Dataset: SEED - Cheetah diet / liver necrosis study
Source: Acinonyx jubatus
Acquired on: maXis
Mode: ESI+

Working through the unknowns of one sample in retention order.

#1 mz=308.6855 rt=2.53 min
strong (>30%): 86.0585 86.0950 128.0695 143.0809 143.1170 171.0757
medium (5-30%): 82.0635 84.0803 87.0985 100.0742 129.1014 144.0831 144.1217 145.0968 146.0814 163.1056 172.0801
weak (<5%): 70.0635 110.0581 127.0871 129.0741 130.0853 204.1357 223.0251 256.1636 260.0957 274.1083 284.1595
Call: Small ions: 86.0950 C5H12N+, 86.0585 C4H8NO+, 84.0803 C5H10N+. Often a marker: 86.0950 (leucine or isoleucine immonium); isomers are possible.

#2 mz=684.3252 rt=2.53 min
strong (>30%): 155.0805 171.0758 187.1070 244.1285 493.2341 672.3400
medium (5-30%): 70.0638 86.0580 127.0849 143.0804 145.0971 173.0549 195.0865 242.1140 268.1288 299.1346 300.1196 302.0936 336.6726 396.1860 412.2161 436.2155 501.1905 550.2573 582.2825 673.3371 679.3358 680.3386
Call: Small ions: 86.0580 C4H8NO+, 70.0638 C4H8N+.

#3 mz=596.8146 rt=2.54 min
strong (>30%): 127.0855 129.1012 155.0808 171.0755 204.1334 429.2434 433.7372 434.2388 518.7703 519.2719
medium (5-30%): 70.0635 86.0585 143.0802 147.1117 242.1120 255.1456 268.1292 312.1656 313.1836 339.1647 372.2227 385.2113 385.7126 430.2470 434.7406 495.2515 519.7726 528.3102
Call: Neutral losses: C6H6 to 518.7703. Small ions: 86.0585 C4H8NO+, 70.0635 C4H8N+. Often a marker: 70.0635 (proline immonium); isomers are possible.

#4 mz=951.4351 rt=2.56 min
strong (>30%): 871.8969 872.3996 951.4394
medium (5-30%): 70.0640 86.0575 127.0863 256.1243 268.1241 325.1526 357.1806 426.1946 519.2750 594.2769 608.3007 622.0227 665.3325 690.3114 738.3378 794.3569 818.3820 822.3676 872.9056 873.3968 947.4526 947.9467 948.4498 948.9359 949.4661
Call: Small ions: 70.0640 C4H8N+. Often a marker: 70.0640 (proline immonium); isomers are possible.

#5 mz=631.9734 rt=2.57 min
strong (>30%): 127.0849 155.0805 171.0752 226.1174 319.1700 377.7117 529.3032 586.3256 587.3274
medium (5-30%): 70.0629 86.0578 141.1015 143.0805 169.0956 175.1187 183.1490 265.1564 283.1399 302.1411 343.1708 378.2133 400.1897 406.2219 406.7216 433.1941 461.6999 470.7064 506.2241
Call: Small ions: 86.0578 C4H8NO+.

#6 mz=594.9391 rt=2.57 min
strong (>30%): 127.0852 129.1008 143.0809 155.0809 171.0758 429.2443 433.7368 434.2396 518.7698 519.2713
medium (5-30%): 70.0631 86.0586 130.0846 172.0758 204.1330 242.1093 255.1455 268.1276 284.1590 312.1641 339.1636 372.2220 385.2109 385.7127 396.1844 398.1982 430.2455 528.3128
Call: Small ions: 86.0586 C4H8NO+, 70.0631 C4H8N+. Often a marker: 70.0631 (proline immonium); isomers are possible.

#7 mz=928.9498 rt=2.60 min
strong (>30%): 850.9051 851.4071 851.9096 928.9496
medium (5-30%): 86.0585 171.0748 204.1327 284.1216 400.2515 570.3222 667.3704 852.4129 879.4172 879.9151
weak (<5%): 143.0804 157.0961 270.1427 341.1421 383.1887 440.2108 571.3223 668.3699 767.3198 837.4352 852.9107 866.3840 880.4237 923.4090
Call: Neutral losses: C6H6 to 850.9051. Small ions: 86.0585 C4H8NO+.

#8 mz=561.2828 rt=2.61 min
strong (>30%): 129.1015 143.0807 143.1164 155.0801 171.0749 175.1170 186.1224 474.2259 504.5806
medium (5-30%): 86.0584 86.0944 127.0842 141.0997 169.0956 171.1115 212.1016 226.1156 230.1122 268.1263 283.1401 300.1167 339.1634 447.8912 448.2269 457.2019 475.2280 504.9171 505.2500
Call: Small ions: 86.0944 C5H12N+, 86.0584 C4H8NO+. Often a marker: 86.0944 (leucine or isoleucine immonium); isomers are possible.

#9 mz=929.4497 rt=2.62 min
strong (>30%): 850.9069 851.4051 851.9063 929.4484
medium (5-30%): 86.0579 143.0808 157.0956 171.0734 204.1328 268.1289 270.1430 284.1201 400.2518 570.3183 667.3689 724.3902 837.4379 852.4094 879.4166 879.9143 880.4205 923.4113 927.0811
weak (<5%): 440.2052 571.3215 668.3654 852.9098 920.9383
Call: Neutral losses: C6H6 to 851.4051. Small ions: 86.0579 C4H8NO+.

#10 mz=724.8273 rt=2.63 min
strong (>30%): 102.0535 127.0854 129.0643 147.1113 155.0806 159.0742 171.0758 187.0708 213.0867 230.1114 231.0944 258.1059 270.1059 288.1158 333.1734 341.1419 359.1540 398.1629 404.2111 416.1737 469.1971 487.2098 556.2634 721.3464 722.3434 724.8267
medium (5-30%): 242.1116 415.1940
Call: Small ions: 102.0535 C4H8NO2+.

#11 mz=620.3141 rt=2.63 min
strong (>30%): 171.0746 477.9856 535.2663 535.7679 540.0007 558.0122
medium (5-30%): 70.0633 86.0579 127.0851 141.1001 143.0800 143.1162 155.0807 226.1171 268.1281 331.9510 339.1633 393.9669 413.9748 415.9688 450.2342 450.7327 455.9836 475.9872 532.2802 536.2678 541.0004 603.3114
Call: Small ions: 86.0579 C4H8NO+, 70.0633 C4H8N+.

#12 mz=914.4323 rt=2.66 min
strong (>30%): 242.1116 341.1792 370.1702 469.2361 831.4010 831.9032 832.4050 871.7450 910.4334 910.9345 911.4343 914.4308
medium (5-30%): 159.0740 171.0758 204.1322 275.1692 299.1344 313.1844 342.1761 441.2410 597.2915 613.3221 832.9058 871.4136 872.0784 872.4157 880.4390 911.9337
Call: Tentative composition C36H68N9O14S2+. This ion alone may not settle the call.
Peak formulas, by exact mass: 171.0758 = C7H11N2O3+; 872.4157 = C34H66N9O13S2+ (C2H2O lost); 880.4390 = C36H66N9O14S+ (H2S lost); 914.4308 = precursor

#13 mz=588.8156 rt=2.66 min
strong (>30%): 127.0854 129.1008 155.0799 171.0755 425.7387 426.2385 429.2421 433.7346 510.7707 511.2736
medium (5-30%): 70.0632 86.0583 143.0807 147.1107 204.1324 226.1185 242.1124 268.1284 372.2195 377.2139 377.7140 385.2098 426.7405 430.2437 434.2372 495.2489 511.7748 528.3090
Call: Neutral losses: C6H6 to 510.7707. Small ions: 147.1107 C6H15N2O2+, 86.0583 C4H8NO+, 70.0632 C4H8N+. Often a marker: 70.0632 (proline immonium); isomers are possible.

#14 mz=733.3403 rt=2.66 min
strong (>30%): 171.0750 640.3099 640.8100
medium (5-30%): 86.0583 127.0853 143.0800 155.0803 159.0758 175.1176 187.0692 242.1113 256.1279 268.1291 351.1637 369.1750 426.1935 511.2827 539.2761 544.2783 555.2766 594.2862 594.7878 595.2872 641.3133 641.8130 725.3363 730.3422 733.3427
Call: Small ions: 86.0583 C4H8NO+.

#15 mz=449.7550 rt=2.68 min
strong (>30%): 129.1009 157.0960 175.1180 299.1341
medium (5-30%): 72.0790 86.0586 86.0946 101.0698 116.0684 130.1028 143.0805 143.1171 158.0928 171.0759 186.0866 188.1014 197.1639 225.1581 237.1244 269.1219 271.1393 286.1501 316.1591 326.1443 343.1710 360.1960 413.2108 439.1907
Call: Small ions: 116.0684 C5H10NO2+, 101.0698 C4H9N2O+, 86.0946 C5H12N+, 86.0586 C4H8NO+, 72.0790 C4H10N+.

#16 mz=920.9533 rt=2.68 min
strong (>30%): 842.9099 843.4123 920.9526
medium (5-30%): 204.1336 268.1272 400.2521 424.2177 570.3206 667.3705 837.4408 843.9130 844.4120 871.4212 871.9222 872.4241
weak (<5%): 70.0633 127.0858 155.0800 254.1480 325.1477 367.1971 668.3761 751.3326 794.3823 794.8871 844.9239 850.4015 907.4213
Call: Neutral losses: C6H6 to 842.9099. Small ions: 70.0633 C4H8N+.

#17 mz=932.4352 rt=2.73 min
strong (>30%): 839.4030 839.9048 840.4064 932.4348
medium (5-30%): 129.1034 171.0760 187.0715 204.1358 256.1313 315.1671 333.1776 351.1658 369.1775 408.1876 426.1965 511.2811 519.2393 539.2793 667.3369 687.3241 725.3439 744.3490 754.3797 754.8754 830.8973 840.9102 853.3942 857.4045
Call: Small ions: 129.1034 C6H13N2O+.

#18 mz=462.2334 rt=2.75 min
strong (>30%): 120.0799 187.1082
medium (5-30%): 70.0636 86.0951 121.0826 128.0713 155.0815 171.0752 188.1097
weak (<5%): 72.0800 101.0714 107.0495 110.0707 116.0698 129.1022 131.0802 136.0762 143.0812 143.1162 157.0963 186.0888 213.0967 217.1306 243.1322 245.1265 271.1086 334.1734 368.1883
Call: Small ions: 86.0951 C5H12N+, 70.0636 C4H8N+.

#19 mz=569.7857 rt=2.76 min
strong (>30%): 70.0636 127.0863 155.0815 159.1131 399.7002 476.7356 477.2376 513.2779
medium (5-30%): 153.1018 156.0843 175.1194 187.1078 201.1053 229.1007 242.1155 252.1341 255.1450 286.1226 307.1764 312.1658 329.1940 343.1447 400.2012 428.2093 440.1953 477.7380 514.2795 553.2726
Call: Small ions: 70.0636 C4H8N+. Often a marker: 70.0636 (proline immonium); isomers are possible.
